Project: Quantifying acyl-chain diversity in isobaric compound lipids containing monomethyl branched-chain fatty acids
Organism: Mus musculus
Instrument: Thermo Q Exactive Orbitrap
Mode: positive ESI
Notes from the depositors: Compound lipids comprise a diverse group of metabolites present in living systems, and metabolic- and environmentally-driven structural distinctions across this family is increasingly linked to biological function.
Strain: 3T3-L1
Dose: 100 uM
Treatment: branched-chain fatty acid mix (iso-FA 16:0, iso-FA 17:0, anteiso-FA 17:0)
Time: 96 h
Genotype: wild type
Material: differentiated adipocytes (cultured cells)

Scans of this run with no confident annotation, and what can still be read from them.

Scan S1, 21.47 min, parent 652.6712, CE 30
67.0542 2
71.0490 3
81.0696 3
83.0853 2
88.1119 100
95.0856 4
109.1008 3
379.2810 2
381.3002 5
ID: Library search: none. Tentative formulas, best first: C41H86N3O2+ (76% of fragment height). Fragments with one fitting formula: 88.1119 C5H14N+.

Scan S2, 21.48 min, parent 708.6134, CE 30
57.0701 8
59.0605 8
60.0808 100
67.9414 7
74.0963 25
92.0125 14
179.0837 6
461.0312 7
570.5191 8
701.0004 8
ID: Best ion formula, uncertain: C43H82NO6+.
Peaks: m/z 57.0701 C4H9+

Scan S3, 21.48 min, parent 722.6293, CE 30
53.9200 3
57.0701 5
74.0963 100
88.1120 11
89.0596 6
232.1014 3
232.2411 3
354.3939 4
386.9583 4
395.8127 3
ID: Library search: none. Tentative formulas, best first: C44H84NO6+ (61% of fragment height). Fragments with one fitting formula: 89.0596 C4H9O2+, 88.1120 C5H14N+, 74.0963 C4H12N+.

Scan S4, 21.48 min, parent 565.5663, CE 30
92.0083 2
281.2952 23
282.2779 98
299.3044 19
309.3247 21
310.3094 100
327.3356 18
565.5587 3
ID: Tentatively N-[2-(hexadecanoylamino)ethyl]octadecanamide, CCCCCCCCCCCCCCCCCC(=O)NCCNC(=O)CCCCCCCCCCCCCCC or a related isomer (C36H72N2O2, [M+H]+). Likely class: Fatty Acyls.
Peaks: m/z 565.5587 precursor; m/z 327.3356 C20H43N2O+; m/z 310.3094 C20H40NO+; m/z 309.3247 C20H41N2+; m/z 299.3044 C18H39N2O+; m/z 282.2779 C18H36NO+; m/z 281.2952 C18H37N2+
Structure candidates for C36H72N2O2 [M+H]+, most likely first: N-[2-(hexadecanoylamino)ethyl]octadecanamide, CCCCCCCCCCCCCCCCCC(=O)NCCNC(=O)CCCCCCCCCCCCCCC, p=0.64; not listed, p=0.36

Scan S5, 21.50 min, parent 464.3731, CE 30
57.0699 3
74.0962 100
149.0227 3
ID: Best ion formula, uncertain: C28H50NO4+.
Peaks: m/z 74.0962 C4H12N+

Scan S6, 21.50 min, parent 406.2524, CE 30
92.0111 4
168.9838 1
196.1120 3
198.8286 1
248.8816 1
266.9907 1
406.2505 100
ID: Ion formula C30H32N+; adduct and structure open. This scan alone may not settle the call.

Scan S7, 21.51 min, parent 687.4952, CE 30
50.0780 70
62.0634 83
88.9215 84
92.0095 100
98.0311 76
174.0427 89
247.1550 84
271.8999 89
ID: Ion formula C40H72KO6+; adduct and structure open. This ion alone may not settle the call. Much of the strong signal is not assigned to this ion.

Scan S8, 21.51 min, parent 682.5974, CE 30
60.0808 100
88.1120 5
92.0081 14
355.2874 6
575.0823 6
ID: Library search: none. Tentative formulas, best first: C41H80NO6+ (70% of fragment height). Fragments with one fitting formula: 60.0808 C3H10N+.
